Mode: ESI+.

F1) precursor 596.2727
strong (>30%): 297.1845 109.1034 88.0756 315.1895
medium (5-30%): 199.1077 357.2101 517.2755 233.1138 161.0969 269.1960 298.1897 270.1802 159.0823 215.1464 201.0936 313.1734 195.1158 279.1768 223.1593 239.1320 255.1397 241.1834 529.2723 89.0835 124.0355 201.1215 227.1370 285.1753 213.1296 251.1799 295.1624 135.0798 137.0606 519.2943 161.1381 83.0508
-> By mass alone: 88.0756 C4H10NO+, 83.0508 C5H7O+. It comes off at 194 s.

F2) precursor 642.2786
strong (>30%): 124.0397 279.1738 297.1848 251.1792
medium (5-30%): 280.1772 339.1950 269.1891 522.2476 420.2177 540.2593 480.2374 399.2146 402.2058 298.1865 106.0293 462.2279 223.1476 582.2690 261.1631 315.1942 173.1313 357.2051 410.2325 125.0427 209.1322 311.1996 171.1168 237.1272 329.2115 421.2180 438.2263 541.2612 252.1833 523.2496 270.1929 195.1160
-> Ranked ion formulas (unconfirmed): C30H44NO14+, score 0.14. It comes off at 195 s.

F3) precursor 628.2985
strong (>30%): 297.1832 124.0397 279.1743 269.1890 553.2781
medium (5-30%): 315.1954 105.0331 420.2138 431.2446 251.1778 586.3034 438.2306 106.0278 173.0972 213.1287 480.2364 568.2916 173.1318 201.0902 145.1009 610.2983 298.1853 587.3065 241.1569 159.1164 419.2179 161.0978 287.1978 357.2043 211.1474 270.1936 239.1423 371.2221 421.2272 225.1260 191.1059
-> Ranked ion formulas (unconfirmed): C30H46NO13+, score 0.17. It comes off at 195 s.

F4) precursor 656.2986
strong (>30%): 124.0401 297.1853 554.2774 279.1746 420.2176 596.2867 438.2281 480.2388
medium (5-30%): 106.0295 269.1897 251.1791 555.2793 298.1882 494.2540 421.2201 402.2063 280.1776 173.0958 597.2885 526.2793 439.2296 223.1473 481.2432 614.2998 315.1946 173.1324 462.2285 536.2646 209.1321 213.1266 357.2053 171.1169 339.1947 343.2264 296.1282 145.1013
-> Ion C35H46NO11+, likely [M+H]+ of C35H45NO11; structure open. Estimated probability 0.82. It comes off at 195 s.
Possible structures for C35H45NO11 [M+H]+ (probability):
  C=C1CC(OC(C)=O)C(OC(=O)c2cccnc2)C(C)(C)C=CC(C)C(=O)C2(OC(C)=O)CC(C)C(OC(=O)CC)C2C1OC(C)=O (0.24)
  none of these (0.76)
Assigned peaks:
  m/z 106.0295 C6H4NO+
  m/z 124.0401 C6H6NO2+
  m/z 145.1013 C11H13+
  m/z 171.1169 C13H15+
  m/z 173.0958 C12H13O+
  m/z 173.1324 C13H17+
  m/z 209.1321 C16H17+
  m/z 213.1266 C15H17O+
  m/z 223.1473 C17H19+
  m/z 251.1791 C19H23+
  m/z 269.1897 C19H25O+
  m/z 279.1746 C20H23O+
  m/z 296.1282 C18H18NO3+
  m/z 297.1853 C20H25O2+
  m/z 315.1946 C20H27O3+
  m/z 339.1947 C22H27O3+
  m/z 343.2264 C22H31O3+
  m/z 357.2053 C22H29O4+
  m/z 402.2063 C26H28NO3+
  m/z 494.2540 C29H36NO6+
  m/z 526.2793 C30H40NO7+
  m/z 536.2646 C31H38NO7+
  m/z 554.2774 C31H40NO8+
  m/z 596.2867 C33H42NO9+
  m/z 614.2998 C33H44NO10+

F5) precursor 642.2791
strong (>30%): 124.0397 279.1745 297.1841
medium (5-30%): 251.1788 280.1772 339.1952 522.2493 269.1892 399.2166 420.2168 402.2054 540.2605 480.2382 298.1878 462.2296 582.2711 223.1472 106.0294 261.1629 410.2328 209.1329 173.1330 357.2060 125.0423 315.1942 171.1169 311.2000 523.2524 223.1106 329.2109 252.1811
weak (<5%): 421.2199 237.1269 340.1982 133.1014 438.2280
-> Ranked ion formulas (unconfirmed): C30H44NO14+, score 0.14. It comes off at 196 s.

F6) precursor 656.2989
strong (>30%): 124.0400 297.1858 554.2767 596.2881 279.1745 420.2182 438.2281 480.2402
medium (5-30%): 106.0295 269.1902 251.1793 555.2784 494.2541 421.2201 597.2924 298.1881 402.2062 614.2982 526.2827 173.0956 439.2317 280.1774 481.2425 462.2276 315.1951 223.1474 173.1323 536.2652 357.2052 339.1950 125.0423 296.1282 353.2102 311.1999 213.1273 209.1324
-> Ion C35H46NO11+, likely [M+H]+ of C35H45NO11; structure open. Estimated probability 0.82. It comes off at 197 s.
Possible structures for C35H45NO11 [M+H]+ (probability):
  C=C1CC(OC(C)=O)C(OC(=O)c2cccnc2)C(C)(C)C=CC(C)C(=O)C2(OC(C)=O)CC(C)C(OC(=O)CC)C2C1OC(C)=O (0.24)
  none of these (0.76)
Assigned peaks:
  m/z 106.0295 C6H4NO+
  m/z 124.0400 C6H6NO2+
  m/z 173.0956 C12H13O+
  m/z 173.1323 C13H17+
  m/z 209.1324 C16H17+
  m/z 213.1273 C15H17O+
  m/z 223.1474 C17H19+
  m/z 251.1793 C19H23+
  m/z 269.1902 C19H25O+
  m/z 279.1745 C20H23O+
  m/z 296.1282 C18H18NO3+
  m/z 297.1858 C20H25O2+
  m/z 311.1999 C21H27O2+
  m/z 315.1951 C20H27O3+
  m/z 339.1950 C22H27O3+
  m/z 353.2102 C23H29O3+
  m/z 357.2052 C22H29O4+
  m/z 402.2062 C26H28NO3+
  m/z 494.2541 C29H36NO6+
  m/z 526.2827 C30H40NO7+
  m/z 536.2652 C31H38NO7+
  m/z 554.2767 C31H40NO8+
  m/z 596.2881 C33H42NO9+
  m/z 614.2982 C33H44NO10+

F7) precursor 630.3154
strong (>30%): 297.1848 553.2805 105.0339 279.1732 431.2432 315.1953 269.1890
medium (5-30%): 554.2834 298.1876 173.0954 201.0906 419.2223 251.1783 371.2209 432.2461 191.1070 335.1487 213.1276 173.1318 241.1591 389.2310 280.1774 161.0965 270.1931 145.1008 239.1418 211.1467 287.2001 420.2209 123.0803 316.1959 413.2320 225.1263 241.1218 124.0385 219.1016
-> Ranked ion formulas (unconfirmed): C30H48NO13+, score 0.12. It comes off at 198 s.

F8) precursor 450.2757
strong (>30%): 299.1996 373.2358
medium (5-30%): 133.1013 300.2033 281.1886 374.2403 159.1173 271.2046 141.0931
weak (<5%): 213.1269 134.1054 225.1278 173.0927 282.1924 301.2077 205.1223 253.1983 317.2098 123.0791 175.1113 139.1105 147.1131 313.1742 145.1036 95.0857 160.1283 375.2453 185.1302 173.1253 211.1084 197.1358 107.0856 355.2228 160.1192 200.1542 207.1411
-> Ranked ion formulas (unconfirmed): C27H36N3O3+, score 0.33. It comes off at 198 s.

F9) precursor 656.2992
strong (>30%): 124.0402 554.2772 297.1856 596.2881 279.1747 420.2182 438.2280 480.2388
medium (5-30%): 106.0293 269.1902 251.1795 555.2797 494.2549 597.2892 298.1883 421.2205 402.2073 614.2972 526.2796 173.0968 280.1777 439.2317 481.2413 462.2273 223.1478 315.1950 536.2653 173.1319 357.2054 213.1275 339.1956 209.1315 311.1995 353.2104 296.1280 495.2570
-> Ion C35H46NO11+, likely [M+H]+ of C35H45NO11; structure open. This scan alone may not settle the call. Estimated probability 0.77. It comes off at 198 s.
Possible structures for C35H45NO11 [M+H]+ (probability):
  C=C1CC(OC(C)=O)C(OC(=O)c2cccnc2)C(C)(C)C=CC(C)C(=O)C2(OC(C)=O)CC(C)C(OC(=O)CC)C2C1OC(C)=O (0.33)
  none of these (0.67)
Assigned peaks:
  m/z 106.0293 C6H4NO+
  m/z 124.0402 C6H6NO2+
  m/z 173.0968 C12H13O+
  m/z 173.1319 C13H17+
  m/z 209.1315 C16H17+
  m/z 213.1275 C15H17O+
  m/z 223.1478 C17H19+
  m/z 251.1795 C19H23+
  m/z 269.1902 C19H25O+
  m/z 279.1747 C20H23O+
  m/z 296.1280 C18H18NO3+
  m/z 297.1856 C20H25O2+
  m/z 311.1995 C21H27O2+
  m/z 315.1950 C20H27O3+
  m/z 339.1956 C22H27O3+
  m/z 353.2104 C23H29O3+
  m/z 357.2054 C22H29O4+
  m/z 494.2549 C29H36NO6+
  m/z 526.2796 C30H40NO7+
  m/z 536.2653 C31H38NO7+
  m/z 554.2772 C31H40NO8+
  m/z 596.2881 C33H42NO9+
  m/z 614.2972 C33H44NO10+

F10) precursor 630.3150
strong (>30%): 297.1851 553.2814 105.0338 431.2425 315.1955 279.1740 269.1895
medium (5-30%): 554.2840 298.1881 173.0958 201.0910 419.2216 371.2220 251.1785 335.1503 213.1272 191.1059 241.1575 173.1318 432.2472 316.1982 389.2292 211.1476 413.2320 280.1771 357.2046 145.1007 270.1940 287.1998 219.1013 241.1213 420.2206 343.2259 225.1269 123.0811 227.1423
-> Ranked ion formulas (unconfirmed): C30H48NO13+, score 0.13. It comes off at 199 s.

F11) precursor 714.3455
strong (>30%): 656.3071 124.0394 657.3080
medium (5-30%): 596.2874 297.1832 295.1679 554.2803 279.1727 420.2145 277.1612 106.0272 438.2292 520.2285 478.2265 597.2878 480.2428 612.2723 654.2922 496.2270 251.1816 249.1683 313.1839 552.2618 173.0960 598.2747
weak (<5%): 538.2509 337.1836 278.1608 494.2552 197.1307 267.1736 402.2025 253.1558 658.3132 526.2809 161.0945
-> Ranked ion formulas (unconfirmed): C45H48NO7+, score 0.10; C38H52NO12+, score 0.09. It comes off at 199 s.

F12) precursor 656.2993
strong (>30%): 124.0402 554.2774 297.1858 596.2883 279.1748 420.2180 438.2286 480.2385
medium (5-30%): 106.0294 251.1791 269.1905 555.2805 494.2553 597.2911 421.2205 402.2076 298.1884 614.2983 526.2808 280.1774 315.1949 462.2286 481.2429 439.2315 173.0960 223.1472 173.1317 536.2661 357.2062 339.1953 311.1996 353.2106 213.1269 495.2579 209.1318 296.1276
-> Ion C35H46NO11+, likely [M+H]+ of C35H45NO11; structure open. Estimated probability 0.82. It comes off at 200 s.
Possible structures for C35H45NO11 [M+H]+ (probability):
  C=C1CC(OC(C)=O)C(OC(=O)c2cccnc2)C(C)(C)C=CC(C)C(=O)C2(OC(C)=O)CC(C)C(OC(=O)CC)C2C1OC(C)=O (0.24)
  none of these (0.76)
Assigned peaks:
  m/z 106.0294 C6H4NO+
  m/z 124.0402 C6H6NO2+
  m/z 173.0960 C12H13O+
  m/z 173.1317 C13H17+
  m/z 209.1318 C16H17+
  m/z 213.1269 C15H17O+
  m/z 223.1472 C17H19+
  m/z 251.1791 C19H23+
  m/z 269.1905 C19H25O+
  m/z 279.1748 C20H23O+
  m/z 296.1276 C18H18NO3+
  m/z 297.1858 C20H25O2+
  m/z 311.1996 C21H27O2+
  m/z 315.1949 C20H27O3+
  m/z 339.1953 C22H27O3+
  m/z 353.2106 C23H29O3+
  m/z 357.2062 C22H29O4+
  m/z 494.2553 C29H36NO6+
  m/z 526.2808 C30H40NO7+
  m/z 536.2661 C31H38NO7+
  m/z 554.2774 C31H40NO8+
  m/z 596.2883 C33H42NO9+
  m/z 614.2983 C33H44NO10+

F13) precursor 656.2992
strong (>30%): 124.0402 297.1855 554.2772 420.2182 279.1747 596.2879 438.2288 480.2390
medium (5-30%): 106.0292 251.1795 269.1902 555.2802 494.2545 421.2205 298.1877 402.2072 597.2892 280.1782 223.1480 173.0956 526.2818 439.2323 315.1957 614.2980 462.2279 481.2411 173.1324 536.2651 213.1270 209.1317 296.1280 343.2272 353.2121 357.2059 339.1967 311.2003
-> Ion C35H46NO11+, likely [M+H]+ of C35H45NO11; structure open. This scan alone may not settle the call. Estimated probability 0.77. It comes off at 200 s.
Possible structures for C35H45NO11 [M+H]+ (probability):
  C=C1CC(OC(C)=O)C(OC(=O)c2cccnc2)C(C)(C)C=CC(C)C(=O)C2(OC(C)=O)CC(C)C(OC(=O)CC)C2C1OC(C)=O (0.33)
  none of these (0.67)
Assigned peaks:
  m/z 106.0292 C6H4NO+
  m/z 124.0402 C6H6NO2+
  m/z 173.0956 C12H13O+
  m/z 173.1324 C13H17+
  m/z 209.1317 C16H17+
  m/z 213.1270 C15H17O+
  m/z 223.1480 C17H19+
  m/z 251.1795 C19H23+
  m/z 269.1902 C19H25O+
  m/z 279.1747 C20H23O+
  m/z 296.1280 C18H18NO3+
  m/z 297.1855 C20H25O2+
  m/z 311.2003 C21H27O2+
  m/z 315.1957 C20H27O3+
  m/z 343.2272 C22H31O3+
  m/z 357.2059 C22H29O4+
  m/z 494.2545 C29H36NO6+
  m/z 526.2818 C30H40NO7+
  m/z 536.2651 C31H38NO7+
  m/z 554.2772 C31H40NO8+
  m/z 596.2879 C33H42NO9+
  m/z 614.2980 C33H44NO10+

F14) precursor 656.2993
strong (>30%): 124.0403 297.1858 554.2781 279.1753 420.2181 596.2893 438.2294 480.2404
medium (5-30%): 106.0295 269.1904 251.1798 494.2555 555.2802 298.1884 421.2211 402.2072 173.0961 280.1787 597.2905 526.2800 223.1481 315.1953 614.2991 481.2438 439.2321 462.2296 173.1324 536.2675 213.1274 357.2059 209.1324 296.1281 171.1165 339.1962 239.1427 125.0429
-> Ion C35H46NO11+, likely [M+H]+ of C35H45NO11; structure open. Estimated probability 0.82. It comes off at 201 s.
Possible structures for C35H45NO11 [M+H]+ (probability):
  C=C1CC(OC(C)=O)C(OC(=O)c2cccnc2)C(C)(C)C=CC(C)C(=O)C2(OC(C)=O)CC(C)C(OC(=O)CC)C2C1OC(C)=O (0.24)
  none of these (0.76)
Assigned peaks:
  m/z 106.0295 C6H4NO+
  m/z 124.0403 C6H6NO2+
  m/z 171.1165 C13H15+
  m/z 173.0961 C12H13O+
  m/z 173.1324 C13H17+
  m/z 209.1324 C16H17+
  m/z 213.1274 C15H17O+
  m/z 223.1481 C17H19+
  m/z 239.1427 C17H19O+
  m/z 251.1798 C19H23+
  m/z 269.1904 C19H25O+
  m/z 279.1753 C20H23O+
  m/z 296.1281 C18H18NO3+
  m/z 297.1858 C20H25O2+
  m/z 315.1953 C20H27O3+
  m/z 339.1962 C22H27O3+
  m/z 357.2059 C22H29O4+
  m/z 494.2555 C29H36NO6+
  m/z 526.2800 C30H40NO7+
  m/z 536.2675 C31H38NO7+
  m/z 554.2781 C31H40NO8+
  m/z 596.2893 C33H42NO9+
  m/z 614.2991 C33H44NO10+

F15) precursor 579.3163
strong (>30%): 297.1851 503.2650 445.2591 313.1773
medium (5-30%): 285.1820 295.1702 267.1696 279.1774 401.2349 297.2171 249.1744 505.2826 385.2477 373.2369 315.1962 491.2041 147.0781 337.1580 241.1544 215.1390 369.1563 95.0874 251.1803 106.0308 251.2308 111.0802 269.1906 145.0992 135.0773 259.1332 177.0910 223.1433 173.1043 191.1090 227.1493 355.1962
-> Tentative composition C31H47O10+. Estimated probability 0.61. It comes off at 202 s.
Assigned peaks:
  m/z 111.0802 C7H11O+
  m/z 145.0992 C11H13+
  m/z 177.0910 C11H13O2+
  m/z 251.1803 C19H23+
  m/z 259.1332 C16H19O3+
  m/z 269.1906 C19H25O+
  m/z 279.1774 C13H27O6+
  m/z 285.1820 C19H25O2+
  m/z 295.1702 C20H23O2+
  m/z 297.1851 C20H25O2+
  m/z 297.2171 C21H29O+
  m/z 313.1773 C20H25O3+
  m/z 315.1962 C20H27O3+
  m/z 355.1962 C15H31O9+
  m/z 369.1563 C18H25O8+
  m/z 373.2369 C23H33O4+
  m/z 385.2477 C28H33O+
  m/z 445.2591 C26H37O6+
  m/z 503.2650 C28H39O8+
  m/z 505.2826 C28H41O8+

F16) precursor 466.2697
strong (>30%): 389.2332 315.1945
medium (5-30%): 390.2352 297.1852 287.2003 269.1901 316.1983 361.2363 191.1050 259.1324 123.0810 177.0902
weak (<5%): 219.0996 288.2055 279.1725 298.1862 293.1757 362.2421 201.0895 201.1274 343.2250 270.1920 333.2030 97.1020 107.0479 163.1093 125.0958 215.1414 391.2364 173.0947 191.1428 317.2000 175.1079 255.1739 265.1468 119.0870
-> Ranked ion formulas (unconfirmed): C27H36N3O4+, score 0.17. It comes off at 203 s.

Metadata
Source given for the study: eudicotyledons
Acquired on: Maxis II q-TOF
Study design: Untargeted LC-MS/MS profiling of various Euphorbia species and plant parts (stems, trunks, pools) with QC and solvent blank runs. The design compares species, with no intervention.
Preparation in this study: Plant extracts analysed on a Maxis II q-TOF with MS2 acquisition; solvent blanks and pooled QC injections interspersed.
Material: stem
Dataset: Various plant parts
Tags: Euphorbia, LC-MS
